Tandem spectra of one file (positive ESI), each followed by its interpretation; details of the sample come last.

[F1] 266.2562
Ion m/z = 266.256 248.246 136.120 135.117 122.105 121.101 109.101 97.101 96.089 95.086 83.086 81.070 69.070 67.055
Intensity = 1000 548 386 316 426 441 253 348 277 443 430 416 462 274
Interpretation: Mass differences fit H2O to 248.246. Composition C18H33O+; not identified further. Class: Fatty Acyls. What was isolated is the M+1 isotope of that ion. (p = 0.95). It comes off at 386 s.

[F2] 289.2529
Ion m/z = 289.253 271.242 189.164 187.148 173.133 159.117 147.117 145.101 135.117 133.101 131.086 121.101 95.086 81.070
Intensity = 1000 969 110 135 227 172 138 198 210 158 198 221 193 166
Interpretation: Mass differences fit H2O to 271.242. Likely formula C20H34O2 ([M+H-H2O]+, ion C20H33O+). (p = 0.84). It comes off at 398 s.

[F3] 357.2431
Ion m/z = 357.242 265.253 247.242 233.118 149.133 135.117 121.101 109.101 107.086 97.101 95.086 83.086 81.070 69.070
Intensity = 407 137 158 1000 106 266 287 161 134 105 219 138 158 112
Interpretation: Low-mass fragments fit 135.117 C10H15+, 121.101 C9H13+, 95.086 C7H11+. Candidate ion formulas, none certain: C23H33O3+ (86% of fragment height). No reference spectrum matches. It comes off at 403 s.

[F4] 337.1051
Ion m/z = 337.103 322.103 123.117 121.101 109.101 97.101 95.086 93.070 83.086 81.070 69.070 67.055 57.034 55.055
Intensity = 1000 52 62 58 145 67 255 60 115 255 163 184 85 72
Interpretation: Low-mass fragments fit 95.086 C7H11+, 81.070 C6H9+, 67.055 C5H7+. Candidate ion formulas, none certain: C13H22O8P+ (83% of fragment height). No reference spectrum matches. It comes off at 407 s.

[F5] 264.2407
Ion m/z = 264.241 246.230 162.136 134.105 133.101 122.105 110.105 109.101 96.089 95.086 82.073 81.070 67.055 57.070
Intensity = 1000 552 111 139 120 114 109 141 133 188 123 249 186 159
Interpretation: Mass differences fit H2O to 246.230. Composition C18H31O+; not identified further. Class: Fatty Acyls. What was isolated is the M+1 isotope of that ion. (p = 0.96). It comes off at 372 s.

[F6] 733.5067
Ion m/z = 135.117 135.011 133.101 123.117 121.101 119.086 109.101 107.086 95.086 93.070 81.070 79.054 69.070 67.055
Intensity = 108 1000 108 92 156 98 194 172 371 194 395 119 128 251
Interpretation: Low-mass fragments fit 95.086 C7H11+, 81.070 C6H9+, 67.055 C5H7+. Formula: undetermined. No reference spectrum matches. It comes off at 367 s.

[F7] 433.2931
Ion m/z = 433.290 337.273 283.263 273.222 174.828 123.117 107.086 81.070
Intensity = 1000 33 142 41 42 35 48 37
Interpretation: Low-mass fragments fit 123.117 C9H15+, 107.086 C8H11+, 81.070 C6H9+. Candidate ion formulas, none certain: C24H42NaO5+ (87% of fragment height). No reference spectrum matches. It comes off at 403 s.

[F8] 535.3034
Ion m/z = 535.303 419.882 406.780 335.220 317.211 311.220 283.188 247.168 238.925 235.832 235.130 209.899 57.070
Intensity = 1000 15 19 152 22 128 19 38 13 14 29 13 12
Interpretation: Ion formula probably C31H44NaO6+. (p = 0.56). It comes off at 389 s.

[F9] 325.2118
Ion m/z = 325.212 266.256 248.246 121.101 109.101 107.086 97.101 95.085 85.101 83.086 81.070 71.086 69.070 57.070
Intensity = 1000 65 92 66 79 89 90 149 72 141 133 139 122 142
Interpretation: Low-mass fragments fit 95.085 C7H11+, 83.086 C6H11+, 71.086 C5H11+. Formula: undetermined. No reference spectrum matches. It comes off at 387 s.

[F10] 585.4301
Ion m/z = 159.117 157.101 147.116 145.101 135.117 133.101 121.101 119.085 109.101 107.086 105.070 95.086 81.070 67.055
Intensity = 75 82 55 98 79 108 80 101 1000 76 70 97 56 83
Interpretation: [M+H]+ of C40H56O3; a weak lead is Antheraxanthin, CC(C=CC=C(C)C=CC1=C(C)CC(O)CC1(C)C)=CC=CC=C(C)C=CC=C(C)C=CC12OC1(C)CC(O)CC2(C)C or something close to it. Class: Prenol lipids. (p = 0.63). It comes off at 412 s.
Candidates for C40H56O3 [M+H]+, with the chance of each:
  capsanthin, CC(C=CC=C(C)C=CC(=O)C1(C)CC(O)CC1(C)C)=CC=CC=C(C)C=CC=C(C)C=CC1=C(C)CC(O)CC1(C)C, p=0.30
  Antheraxanthin, CC(C=CC=C(C)C=CC1=C(C)CC(O)CC1(C)C)=CC=CC=C(C)C=CC=C(C)C=CC12OC1(C)CC(O)CC2(C)C, p=0.26
  CC(=O)CCCC(C)(C)C(=O)C=CC(C)=CC=CC(C)=CC=CC=C(C)C=CC=C(C)C=CC12OC1(C)CCCC2(C)C, p=0.06
  something else, p=0.38

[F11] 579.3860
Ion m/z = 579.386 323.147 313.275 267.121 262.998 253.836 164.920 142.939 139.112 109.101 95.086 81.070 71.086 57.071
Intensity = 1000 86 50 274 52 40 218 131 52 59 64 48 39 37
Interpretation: Ion formula probably C31H56NaO8+. It comes off at 406 s.

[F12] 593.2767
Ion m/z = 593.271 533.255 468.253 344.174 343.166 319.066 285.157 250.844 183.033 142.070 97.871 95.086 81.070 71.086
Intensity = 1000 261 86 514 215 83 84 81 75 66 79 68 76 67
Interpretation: Mass differences fit C2H4O2 to 533.255. Low-mass fragments fit 95.086 C7H11+, 81.070 C6H9+, 71.086 C5H11+. Formula: undetermined. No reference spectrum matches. It comes off at 397 s.

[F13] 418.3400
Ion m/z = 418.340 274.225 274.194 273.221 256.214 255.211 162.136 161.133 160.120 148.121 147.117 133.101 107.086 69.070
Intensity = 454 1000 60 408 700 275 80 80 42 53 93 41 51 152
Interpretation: Composition C27H45O3+; not identified further. What was isolated is the M+1 isotope of that ion. It comes off at 413 s.

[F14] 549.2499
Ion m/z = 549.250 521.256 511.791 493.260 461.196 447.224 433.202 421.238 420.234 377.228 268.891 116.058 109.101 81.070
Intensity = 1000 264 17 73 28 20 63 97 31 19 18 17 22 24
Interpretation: Mass differences fit CO to 521.256. Low-mass fragments fit 109.101 C8H13+, 81.070 C6H9+. Formula: undetermined. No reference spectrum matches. It comes off at 378 s.

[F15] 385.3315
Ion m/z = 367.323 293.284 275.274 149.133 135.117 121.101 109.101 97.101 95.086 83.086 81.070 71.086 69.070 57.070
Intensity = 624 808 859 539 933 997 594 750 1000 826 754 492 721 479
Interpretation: Likely the lipid MG 20:1 (C23H44O4, [M+H]+). (p = 0.71). It comes off at 411 s.

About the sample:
Organism or sample type: Homo sapiens
Mass spectrometer: Q Exactive
Preparation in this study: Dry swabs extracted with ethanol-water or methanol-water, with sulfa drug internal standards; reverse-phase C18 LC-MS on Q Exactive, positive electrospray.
This injection: method: C18 reverse phase, positive ESI, Q Exactive; extract: ethanol-water (9:1); material: feces swab; treatment: bacteriophage therapy with antibiotics; clinical group: Staphylococcus aureus device infection; time: day 3
Dataset: Bacteriophage
Accession: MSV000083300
